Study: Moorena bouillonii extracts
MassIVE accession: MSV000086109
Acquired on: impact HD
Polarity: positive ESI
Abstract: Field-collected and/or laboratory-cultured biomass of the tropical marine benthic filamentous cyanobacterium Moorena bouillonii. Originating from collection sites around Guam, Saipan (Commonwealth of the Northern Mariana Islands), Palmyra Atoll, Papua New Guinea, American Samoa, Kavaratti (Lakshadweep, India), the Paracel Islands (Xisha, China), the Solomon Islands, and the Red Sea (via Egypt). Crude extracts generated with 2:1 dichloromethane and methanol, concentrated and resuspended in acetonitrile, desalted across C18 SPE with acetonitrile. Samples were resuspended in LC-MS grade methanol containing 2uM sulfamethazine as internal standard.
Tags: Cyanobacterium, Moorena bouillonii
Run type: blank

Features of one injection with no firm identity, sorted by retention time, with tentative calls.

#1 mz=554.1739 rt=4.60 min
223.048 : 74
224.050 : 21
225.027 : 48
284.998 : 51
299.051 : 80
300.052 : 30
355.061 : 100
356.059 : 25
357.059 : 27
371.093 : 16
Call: No formula scored well. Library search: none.

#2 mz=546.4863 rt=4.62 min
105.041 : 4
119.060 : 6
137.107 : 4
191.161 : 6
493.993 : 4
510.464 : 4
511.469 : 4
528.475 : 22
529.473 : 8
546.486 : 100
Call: Losses from the precursor: H2O to 528.475, 2 H2O to 510.464. By mass alone: 137.107 C8H13N2+. No formula scored well. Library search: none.

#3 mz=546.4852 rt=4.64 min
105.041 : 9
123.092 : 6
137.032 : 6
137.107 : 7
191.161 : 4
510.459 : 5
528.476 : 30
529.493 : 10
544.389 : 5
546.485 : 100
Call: By mass alone: 137.107 C8H13N2+, 123.092 C7H11N2+. No formula scored well. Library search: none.

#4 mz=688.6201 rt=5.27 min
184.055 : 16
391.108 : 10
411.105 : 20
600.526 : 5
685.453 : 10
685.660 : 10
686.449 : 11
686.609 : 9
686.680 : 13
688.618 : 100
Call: Reads as inorganic or metal-containing ion. A better scan would help confirm this. Confidence 0.78.

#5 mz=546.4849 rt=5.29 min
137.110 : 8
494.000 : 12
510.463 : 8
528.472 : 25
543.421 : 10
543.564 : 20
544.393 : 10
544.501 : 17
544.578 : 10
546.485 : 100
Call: Losses from the precursor: H2O to 528.472, 2 H2O to 510.463. No formula scored well. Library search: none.

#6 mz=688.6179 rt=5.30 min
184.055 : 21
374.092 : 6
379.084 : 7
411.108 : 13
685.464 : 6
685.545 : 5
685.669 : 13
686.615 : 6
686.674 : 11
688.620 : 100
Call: Reads as inorganic or metal-containing ion. A better scan would help confirm this. Confidence 0.76.

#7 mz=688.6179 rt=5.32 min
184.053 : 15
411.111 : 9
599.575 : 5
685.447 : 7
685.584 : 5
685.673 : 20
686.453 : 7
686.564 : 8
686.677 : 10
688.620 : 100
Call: Reads as inorganic or metal-containing ion. A better scan would help confirm this. Confidence 0.77.

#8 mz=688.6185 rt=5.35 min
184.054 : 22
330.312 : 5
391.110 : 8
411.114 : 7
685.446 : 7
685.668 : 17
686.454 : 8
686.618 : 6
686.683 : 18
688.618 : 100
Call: Reads as inorganic or metal-containing ion. A better scan would help confirm this. Confidence 0.78.

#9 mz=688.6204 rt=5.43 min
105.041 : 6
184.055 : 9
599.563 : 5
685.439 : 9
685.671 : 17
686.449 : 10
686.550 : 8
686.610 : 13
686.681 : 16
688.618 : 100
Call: Reads as inorganic or metal-containing ion. A better scan would help confirm this. Confidence 0.78.

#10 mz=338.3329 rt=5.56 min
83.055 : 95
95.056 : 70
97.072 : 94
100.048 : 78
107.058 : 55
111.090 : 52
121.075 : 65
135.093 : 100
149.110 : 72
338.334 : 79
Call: No formula scored well. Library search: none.

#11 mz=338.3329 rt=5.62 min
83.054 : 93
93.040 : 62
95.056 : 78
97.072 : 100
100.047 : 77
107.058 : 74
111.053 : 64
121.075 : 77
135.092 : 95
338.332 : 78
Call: By mass alone: 135.092 C8H11N2+. No formula scored well. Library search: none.

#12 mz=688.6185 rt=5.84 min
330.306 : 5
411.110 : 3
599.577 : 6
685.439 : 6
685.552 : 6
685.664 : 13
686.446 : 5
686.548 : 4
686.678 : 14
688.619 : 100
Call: Reads as inorganic or metal-containing ion. A better scan would help confirm this. Confidence 0.78.

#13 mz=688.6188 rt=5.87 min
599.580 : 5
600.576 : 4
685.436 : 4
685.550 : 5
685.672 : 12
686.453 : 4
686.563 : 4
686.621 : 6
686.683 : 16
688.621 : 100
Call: Reads as inorganic or metal-containing ion. A better scan would help confirm this. Confidence 0.78.

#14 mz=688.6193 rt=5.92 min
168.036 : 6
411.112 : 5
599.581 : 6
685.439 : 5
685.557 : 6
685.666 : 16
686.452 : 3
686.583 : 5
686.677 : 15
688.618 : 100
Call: Reads as inorganic or metal-containing ion. A better scan would help confirm this. Confidence 0.78.

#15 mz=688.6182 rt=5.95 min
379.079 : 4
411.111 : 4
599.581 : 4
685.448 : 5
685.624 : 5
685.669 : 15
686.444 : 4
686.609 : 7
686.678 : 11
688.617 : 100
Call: Reads as inorganic or metal-containing ion. A better scan would help confirm this. Confidence 0.78.

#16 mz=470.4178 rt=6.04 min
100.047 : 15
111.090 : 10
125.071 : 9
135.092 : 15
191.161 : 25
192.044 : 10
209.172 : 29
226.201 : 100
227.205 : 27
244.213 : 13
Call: By mass alone: 125.071 C6H9N2O+. No formula scored well. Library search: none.

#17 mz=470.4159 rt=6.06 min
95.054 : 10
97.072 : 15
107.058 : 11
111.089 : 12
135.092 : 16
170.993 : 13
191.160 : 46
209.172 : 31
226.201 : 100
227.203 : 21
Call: By mass alone: 135.092 C8H11N2+. No formula scored well. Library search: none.

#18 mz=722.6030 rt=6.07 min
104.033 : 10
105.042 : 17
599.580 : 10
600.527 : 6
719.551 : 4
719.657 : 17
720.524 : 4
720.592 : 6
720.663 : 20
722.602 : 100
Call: No formula scored well. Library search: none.

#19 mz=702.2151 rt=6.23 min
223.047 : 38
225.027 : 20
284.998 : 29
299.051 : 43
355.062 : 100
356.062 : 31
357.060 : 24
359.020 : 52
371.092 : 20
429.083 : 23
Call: Ranked ion formulas (unconfirmed): C32H36N3O15+ (88% of fragment height). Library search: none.

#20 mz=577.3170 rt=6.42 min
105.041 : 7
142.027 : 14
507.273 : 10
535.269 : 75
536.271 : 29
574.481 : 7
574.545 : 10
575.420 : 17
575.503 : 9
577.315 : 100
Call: Losses from the precursor: C3H6 to 535.269. No formula scored well. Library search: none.

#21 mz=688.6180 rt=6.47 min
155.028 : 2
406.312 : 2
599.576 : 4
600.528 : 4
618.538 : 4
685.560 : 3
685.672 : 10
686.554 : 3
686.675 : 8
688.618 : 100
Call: Reads as inorganic or metal-containing ion. A better scan would help confirm this. Confidence 0.78.

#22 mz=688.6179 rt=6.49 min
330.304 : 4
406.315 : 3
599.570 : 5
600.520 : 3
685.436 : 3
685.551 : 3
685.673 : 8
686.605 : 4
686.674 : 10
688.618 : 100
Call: Reads as inorganic or metal-containing ion. Confidence 0.80.

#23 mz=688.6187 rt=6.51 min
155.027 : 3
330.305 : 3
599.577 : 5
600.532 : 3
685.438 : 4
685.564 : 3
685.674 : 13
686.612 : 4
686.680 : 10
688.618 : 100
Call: Reads as inorganic or metal-containing ion. A better scan would help confirm this. Confidence 0.78.

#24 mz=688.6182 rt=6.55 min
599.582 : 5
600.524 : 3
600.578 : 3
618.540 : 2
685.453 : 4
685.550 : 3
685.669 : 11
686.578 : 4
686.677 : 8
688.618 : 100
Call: Reads as inorganic or metal-containing ion. A better scan would help confirm this. Confidence 0.78.

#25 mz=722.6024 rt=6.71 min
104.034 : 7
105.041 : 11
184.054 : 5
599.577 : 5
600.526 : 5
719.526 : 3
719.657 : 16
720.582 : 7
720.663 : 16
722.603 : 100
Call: By mass alone: 104.034 C3H6NO3+. No formula scored well. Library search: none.

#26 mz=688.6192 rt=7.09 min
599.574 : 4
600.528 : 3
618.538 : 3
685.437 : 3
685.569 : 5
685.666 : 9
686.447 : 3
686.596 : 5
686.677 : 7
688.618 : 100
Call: Reads as inorganic or metal-containing ion. A better scan would help confirm this. Confidence 0.78.

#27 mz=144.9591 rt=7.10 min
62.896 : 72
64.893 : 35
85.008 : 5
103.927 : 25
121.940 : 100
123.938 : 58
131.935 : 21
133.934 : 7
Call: Reads as inorganic or metal-containing ion. Confidence 0.80.

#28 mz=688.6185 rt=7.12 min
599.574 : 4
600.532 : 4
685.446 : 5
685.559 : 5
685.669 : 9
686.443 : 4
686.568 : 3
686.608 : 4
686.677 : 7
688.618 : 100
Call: Reads as inorganic or metal-containing ion. A better scan would help confirm this. Confidence 0.77.

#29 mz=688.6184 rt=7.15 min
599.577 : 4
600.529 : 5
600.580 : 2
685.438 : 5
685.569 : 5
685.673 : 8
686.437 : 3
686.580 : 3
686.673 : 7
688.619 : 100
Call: Reads as inorganic or metal-containing ion. A better scan would help confirm this. Confidence 0.78.

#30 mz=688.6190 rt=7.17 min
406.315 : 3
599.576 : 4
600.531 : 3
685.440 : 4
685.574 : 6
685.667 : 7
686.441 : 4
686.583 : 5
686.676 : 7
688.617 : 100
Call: Reads as inorganic or metal-containing ion. A better scan would help confirm this. Confidence 0.78.

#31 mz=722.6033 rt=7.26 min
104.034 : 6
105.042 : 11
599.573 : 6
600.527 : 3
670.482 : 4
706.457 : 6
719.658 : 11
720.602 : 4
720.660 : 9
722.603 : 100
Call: By mass alone: 104.034 C3H6NO3+. No formula scored well. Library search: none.

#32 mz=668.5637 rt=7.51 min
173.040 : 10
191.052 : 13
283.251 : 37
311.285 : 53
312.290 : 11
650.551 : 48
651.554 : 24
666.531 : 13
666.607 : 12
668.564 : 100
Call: Losses from the precursor: H2O to 650.551. No formula scored well. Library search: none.

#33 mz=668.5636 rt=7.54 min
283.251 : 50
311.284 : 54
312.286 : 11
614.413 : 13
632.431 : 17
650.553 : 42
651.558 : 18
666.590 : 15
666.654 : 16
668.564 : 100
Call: Tentative composition C43H74NO4+.

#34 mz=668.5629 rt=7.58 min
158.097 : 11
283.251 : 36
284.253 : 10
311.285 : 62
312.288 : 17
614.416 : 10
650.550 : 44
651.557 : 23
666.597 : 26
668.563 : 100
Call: Losses from the precursor: H2O to 650.550. By mass alone: 158.097 C11H12N+. No formula scored well. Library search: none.
